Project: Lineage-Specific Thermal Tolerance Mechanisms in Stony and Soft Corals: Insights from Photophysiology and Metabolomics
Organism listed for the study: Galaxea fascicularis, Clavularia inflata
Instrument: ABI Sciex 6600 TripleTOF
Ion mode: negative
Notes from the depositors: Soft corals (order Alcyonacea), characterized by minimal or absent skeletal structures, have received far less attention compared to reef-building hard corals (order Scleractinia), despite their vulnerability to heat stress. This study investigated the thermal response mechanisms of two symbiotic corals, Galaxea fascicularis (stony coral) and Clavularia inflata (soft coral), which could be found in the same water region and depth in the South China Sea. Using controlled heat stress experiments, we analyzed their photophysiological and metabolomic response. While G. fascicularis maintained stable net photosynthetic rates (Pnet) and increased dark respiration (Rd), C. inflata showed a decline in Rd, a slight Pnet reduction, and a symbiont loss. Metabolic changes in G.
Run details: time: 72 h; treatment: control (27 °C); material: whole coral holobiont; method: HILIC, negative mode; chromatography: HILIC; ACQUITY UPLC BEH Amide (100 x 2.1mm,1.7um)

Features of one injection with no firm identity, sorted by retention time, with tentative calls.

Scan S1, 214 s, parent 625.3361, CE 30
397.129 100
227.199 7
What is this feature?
Best ion formula, uncertain: C29H53O14-. This scan alone may not settle the call. Some main peaks are unassigned, so the spectrum may be mixed.

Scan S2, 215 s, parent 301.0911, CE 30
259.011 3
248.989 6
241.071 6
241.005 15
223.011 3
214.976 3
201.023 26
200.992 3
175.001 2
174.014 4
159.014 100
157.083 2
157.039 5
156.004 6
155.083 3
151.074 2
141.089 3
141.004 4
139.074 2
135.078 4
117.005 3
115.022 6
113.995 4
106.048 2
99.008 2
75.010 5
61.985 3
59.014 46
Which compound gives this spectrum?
Best ion formula, uncertain: C13H17O8-. This scan alone may not settle the call. The spectrum may be mixed.

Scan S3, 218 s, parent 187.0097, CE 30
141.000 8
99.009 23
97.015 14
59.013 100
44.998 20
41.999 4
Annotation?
Formula: undetermined. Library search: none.

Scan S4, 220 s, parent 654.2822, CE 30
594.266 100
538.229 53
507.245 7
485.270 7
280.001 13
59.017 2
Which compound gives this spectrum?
Losses from the precursor: C2H4O2 to 594.266. Tentative formulas, best first: C42H40NO6- (score 0.17, explains 94%). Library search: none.

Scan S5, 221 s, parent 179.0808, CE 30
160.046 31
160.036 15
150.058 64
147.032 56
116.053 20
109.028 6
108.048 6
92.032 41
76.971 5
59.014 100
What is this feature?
C9H11N2O2-; most likely C9H12N2O2 as [M-H]-. No structure assigned. This scan alone may not settle the call.
Structure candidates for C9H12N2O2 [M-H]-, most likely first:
5-Hydroxykynurenamine, NCCC(=O)c1cc(O)ccc1N: 0.21
3-Hydroxykynurenamine, NCCC(=O)c1cccc(O)c1N: 0.10
none of these: 0.69

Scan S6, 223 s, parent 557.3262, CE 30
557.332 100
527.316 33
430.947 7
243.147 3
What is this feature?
Losses from the precursor: CH2O to 527.316. C25H45N6O8-; most likely C25H46N6O8 as [M-H]-. No structure assigned. This scan alone may not settle the call.

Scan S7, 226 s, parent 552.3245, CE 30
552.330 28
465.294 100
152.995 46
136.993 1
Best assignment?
Best ion formula, uncertain: C26H49NO9P-. The selected precursor is its M+2 isotope peak.

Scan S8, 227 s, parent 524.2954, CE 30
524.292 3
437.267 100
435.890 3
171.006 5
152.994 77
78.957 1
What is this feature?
Tentatively the lipid LPS 18:0 (C24H48NO9P, [M-H]-).

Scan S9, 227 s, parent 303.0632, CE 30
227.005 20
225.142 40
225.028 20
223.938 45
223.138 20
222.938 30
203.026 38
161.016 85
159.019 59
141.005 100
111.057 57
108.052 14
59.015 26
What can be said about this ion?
Small ions: 111.057 C5H7N2O-, 59.015 C2H3O2-. Formula: undetermined. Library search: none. The spectrum may be mixed.

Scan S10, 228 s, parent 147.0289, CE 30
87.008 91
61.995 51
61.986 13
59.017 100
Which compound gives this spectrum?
Losses from the precursor: C2H4O2 to 87.008. Composition C5H7O5-; not identified further. Some main peaks are unassigned, so the spectrum may be mixed.

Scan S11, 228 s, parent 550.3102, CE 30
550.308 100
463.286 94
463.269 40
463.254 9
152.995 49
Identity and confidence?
Likely the lipid LPS 20:1 (C26H50NO9P, [M-H]-).

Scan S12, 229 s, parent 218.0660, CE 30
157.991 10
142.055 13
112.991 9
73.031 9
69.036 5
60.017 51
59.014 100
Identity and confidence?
Small ions: 73.031 C3H5O2-, 59.014 C2H3O2-. Formula: undetermined. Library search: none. The spectrum may be mixed.

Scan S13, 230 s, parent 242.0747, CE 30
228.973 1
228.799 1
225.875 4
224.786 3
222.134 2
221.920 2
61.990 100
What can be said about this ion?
Composition C9H12N3O5-; not identified further. This scan alone may not settle the call.

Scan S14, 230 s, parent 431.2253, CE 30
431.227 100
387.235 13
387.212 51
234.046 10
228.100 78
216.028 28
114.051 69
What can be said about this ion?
Losses from the precursor: CO2 to 387.235. C22H31N4O5-; most likely C22H32N4O5 as [M-H]-. No structure assigned. Likely class: Polypeptides. This scan alone may not settle the call.
Structure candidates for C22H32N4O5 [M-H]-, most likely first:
CC(N)C(=O)NC(C(=O)NC(Cc1ccccc1)C(=O)N1CCCC1C(=O)O)C(C)C (in silico): 0.07
CC(N)C(=O)NC(Cc1ccccc1)C(=O)NC(C(=O)N1CCCC1C(=O)O)C(C)C (in silico): 0.07
none of these: 0.86

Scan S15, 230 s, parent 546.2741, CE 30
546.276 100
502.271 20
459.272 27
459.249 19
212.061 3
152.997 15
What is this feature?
Tentatively the lipid LPS 18:0 (C24H48NO9P, [M+Na-2H]-). Another ion of the same compound would help confirm this.

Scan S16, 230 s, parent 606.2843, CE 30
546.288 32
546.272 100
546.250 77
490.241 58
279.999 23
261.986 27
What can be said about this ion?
Best ion formula, uncertain: C28H47NO11P-. The selected precursor is its M+2 isotope peak.

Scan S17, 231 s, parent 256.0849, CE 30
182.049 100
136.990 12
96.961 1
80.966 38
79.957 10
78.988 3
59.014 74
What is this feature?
Small ions: 59.014 C2H3O2-. Tentative formulas, best first: C8H18NO6S- (score 0.72, explains 95%). Top candidate: [M-H]- of C8H19NO6S. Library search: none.

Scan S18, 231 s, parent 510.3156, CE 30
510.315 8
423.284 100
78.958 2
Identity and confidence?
Likely the lipid LPS O-18:0 (C24H50NO8P, [M-H]-).

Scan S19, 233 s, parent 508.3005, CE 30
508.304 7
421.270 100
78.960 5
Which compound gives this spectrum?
Likely the lipid LPS O-18:1 (C24H48NO8P, [M-H]-).
